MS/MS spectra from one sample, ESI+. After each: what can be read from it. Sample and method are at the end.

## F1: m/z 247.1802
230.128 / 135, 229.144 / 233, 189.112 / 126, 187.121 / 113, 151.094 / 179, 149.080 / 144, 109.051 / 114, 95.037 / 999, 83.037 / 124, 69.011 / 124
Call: Tentative formulas, best first: C15H23N2O+ (50% of fragment height). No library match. Elutes at 1.7 min.

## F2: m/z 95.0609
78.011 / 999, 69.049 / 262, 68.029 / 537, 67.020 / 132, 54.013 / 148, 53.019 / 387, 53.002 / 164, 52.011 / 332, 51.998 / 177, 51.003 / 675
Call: Composition C5H7N2+; not identified further. This scan alone may not settle the call. Some main peaks are unassigned, so the spectrum may be mixed. Elutes at 1.8 min.

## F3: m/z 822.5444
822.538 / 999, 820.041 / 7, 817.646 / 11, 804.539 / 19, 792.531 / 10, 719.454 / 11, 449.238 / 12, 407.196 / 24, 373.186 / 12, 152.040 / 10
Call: Losses from the precursor: H2O to 804.539, CH2O to 792.531. Formula: undetermined. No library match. Elutes at 1.8 min.

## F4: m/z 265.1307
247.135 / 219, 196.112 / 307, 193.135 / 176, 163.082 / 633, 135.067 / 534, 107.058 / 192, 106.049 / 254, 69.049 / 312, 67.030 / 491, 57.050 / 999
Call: Ion formula probably C15H18N2NaO+. This ion alone may not settle the call. Elutes at 1.8 min.

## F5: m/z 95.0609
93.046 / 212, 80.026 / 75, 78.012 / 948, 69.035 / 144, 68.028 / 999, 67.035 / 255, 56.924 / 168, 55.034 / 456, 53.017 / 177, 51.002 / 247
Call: Composition C5H7N2+; not identified further. This scan alone may not settle the call. Some main peaks are unassigned, so the spectrum may be mixed. Elutes at 1.8 min.

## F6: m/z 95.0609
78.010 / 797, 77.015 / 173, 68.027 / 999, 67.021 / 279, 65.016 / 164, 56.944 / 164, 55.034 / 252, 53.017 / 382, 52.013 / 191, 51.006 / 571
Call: Composition C5H7N2+; not identified further. This scan alone may not settle the call. Some main peaks are unassigned, so the spectrum may be mixed. Elutes at 1.8 min.

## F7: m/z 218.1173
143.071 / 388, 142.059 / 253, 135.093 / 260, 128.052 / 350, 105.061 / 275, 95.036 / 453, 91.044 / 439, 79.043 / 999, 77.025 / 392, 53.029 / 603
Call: Ion formula probably C13H16NO2+. Some main peaks are unassigned, so the spectrum may be mixed. Elutes at 1.8 min.

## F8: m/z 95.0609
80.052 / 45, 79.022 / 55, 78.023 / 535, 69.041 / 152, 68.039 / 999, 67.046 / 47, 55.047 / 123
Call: Composition C5H7N2+; not identified further. This scan alone may not settle the call. Some main peaks are unassigned, so the spectrum may be mixed. Elutes at 1.8 min.

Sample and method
Species: Antarctic bacteria
Acquired on: Agilent QTOF
Study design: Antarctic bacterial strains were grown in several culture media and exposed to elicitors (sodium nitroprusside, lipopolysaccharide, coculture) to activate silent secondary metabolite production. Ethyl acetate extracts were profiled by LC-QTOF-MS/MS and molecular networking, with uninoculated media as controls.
This injection: medium: SCA; treatment: sodium nitroprusside (SNP)
Study: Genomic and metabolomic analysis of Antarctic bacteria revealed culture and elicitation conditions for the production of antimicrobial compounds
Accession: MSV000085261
